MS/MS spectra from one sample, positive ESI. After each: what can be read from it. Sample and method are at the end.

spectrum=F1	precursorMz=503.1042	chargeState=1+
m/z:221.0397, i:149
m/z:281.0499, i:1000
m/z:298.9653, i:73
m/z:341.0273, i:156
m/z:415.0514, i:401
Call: Likely siloxane background ion. A better scan would help confirm this. Estimated probability 0.93. Retention 41.4 min.

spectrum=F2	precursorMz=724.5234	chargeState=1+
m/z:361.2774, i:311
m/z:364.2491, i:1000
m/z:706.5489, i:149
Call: Ion formula C41H75NO7P+; adduct and structure open. A better scan would help confirm this. Retention 44.3 min.

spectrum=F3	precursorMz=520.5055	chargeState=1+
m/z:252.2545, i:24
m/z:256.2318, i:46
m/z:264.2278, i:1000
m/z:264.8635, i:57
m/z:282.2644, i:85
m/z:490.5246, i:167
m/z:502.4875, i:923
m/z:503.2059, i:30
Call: Ion formula C34H66NO2+; adduct and structure open. A better scan would help confirm this. Much of the strong signal is not assigned to this ion. Retention 44.1 min.

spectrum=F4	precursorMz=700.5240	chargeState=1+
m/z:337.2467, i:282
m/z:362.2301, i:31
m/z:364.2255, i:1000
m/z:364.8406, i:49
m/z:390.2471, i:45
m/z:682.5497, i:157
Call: Best ion formula, uncertain: C39H75NO7P+. A better scan would help confirm this. Estimated probability 0.78. Retention 44.7 min.
Peak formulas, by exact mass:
  364.2255 C24H30NO2+

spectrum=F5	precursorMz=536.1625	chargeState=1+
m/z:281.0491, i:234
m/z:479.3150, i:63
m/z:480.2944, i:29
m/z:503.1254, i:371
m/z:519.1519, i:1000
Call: Likely siloxane background ion. A better scan would help confirm this. Estimated probability 0.93. Retention 42.1 min.

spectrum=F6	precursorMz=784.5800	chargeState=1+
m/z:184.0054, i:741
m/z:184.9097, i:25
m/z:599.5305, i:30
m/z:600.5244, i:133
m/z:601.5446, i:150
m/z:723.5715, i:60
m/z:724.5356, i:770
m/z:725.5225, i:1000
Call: Best ion formula, uncertain: C44H83NO8P+. A better scan would help confirm this. Much of the strong signal is not assigned to this ion. Retention 42.9 min.

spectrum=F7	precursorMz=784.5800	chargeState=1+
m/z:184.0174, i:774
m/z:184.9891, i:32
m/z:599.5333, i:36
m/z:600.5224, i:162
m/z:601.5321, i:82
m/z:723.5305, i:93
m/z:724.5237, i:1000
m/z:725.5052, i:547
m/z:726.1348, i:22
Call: A weak lead: PC 36:3, C44H82NO8P, [M+H]+. Retention 44.0 min.

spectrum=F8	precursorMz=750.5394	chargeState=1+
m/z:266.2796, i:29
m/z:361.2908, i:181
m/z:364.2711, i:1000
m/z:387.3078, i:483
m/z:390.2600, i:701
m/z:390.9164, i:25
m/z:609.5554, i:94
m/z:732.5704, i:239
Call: Best ion formula, uncertain: C43H77NO7P+. A better scan would help confirm this. Retention 43.2 min.

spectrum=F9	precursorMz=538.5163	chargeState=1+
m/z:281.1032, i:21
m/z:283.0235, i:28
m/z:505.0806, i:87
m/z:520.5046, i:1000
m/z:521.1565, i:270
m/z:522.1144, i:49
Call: Ion formula C34H68NO3+; adduct and structure open. Retention 44.1 min.

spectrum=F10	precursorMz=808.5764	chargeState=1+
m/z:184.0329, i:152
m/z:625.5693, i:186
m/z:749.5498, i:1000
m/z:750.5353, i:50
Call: Best ion formula, uncertain: C44H84NNaO8P+. A better scan would help confirm this. Retention 43.2 min.

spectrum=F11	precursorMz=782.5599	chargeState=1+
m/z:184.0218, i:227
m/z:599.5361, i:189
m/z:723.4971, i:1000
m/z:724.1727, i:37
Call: Best ion formula, uncertain: C42H82NNaO8P+. A better scan would help confirm this. Retention 44.5 min.

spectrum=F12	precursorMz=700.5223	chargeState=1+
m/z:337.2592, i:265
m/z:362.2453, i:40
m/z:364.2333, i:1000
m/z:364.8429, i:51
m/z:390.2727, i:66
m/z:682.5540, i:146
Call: Best ion formula, uncertain: C39H75NO7P+. A better scan would help confirm this. Retention 43.6 min.

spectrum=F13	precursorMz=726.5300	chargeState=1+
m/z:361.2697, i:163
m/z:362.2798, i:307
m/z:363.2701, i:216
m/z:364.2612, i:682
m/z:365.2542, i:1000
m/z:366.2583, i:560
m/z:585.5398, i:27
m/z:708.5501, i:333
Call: Ion formula C41H75NO7P+; adduct and structure open. Class: Glycerophospholipids. What was isolated is the M+2 isotope of that ion. Estimated probability 0.96. Retention 42.7 min.

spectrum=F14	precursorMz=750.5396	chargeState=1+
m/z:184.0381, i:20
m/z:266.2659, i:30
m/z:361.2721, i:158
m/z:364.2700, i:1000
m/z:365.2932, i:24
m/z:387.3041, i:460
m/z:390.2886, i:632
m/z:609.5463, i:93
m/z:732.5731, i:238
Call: Best ion formula, uncertain: C43H77NO7P+. Class: Glycerophospholipids. A better scan would help confirm this. Estimated probability 0.77. Retention 44.3 min.
Peak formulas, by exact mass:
  387.3041 C29H39+
  361.2721 C23H37O3+

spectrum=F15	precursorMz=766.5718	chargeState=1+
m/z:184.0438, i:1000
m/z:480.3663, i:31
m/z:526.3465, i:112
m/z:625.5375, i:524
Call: Best ion formula, uncertain: C44H81NO7P+. A better scan would help confirm this. Retention 41.6 min.

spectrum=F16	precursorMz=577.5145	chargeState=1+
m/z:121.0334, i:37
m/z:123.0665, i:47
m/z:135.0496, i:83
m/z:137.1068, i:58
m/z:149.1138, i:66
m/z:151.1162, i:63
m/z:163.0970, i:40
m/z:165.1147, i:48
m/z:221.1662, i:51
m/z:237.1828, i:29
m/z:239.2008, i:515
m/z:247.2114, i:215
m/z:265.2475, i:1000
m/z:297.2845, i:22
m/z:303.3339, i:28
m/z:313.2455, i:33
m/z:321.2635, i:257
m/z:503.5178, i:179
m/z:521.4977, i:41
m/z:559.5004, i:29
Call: Ion formula C37H69O4+; adduct and structure open. A better scan would help confirm this. Retention 44.5 min.

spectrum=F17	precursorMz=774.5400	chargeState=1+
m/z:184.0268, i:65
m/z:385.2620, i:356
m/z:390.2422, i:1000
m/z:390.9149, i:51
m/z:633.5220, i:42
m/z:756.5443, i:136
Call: Ion formula C45H77NO7P+; adduct and structure open. Class: Glycerophospholipids. A better scan would help confirm this. Estimated probability 0.96. Retention 41.4 min.
Peak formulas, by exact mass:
  633.5220 C43H69O3+
  390.2422 C26H32NO2+

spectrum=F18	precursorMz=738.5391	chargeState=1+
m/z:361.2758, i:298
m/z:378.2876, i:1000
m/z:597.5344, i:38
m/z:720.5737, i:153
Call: Best ion formula, uncertain: C42H77NO7P+. Class: Glycerophospholipids. Estimated probability 0.70. Retention 44.8 min.
Peak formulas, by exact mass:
  361.2758 C26H35N+•

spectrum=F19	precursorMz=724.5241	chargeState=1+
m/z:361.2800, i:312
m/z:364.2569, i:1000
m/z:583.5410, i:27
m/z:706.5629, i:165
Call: Best ion formula, uncertain: C41H75NO7P+. Much of the strong signal is not assigned to this ion. Retention 42.2 min.

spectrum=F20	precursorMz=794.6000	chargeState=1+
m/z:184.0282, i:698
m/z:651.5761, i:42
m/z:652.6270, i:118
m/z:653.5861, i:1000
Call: Best ion formula, uncertain: C46H85NO7P+. Class: Glycerophospholipids. Estimated probability 0.51. Retention 44.6 min.
Peak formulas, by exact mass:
  653.5861 C44H77O3+
  184.0282 C8H9O3P+•

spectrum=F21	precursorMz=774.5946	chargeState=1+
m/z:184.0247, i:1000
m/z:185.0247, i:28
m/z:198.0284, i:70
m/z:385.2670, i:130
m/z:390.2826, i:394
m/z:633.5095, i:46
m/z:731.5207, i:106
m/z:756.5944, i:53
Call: Best ion formula, uncertain: C43H85NO8P+. A better scan would help confirm this. Retention 44.2 min.

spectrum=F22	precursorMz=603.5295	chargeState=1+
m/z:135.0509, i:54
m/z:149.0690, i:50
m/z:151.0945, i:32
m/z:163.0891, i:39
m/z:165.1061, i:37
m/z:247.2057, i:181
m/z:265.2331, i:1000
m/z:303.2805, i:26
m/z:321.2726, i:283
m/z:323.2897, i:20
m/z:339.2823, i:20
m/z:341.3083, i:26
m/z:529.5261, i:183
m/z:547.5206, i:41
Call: Best ion formula, uncertain: C39H71O4+. A better scan would help confirm this. Much of the strong signal is not assigned to this ion. Retention 44.7 min.

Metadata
Species: Homo sapiens
Mass spectrometer: LTQ Orbitrap Velos
Preparation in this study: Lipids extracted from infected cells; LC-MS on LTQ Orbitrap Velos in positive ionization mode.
Sample: time: 72 h post-infection; material: cells; strain: 2B4; dose: MOI 5; treatment: icSARS-CoV delta ORF6 mutant infection; method: lipidomics, positive ionization, LTQ Orbitrap Velos
Project: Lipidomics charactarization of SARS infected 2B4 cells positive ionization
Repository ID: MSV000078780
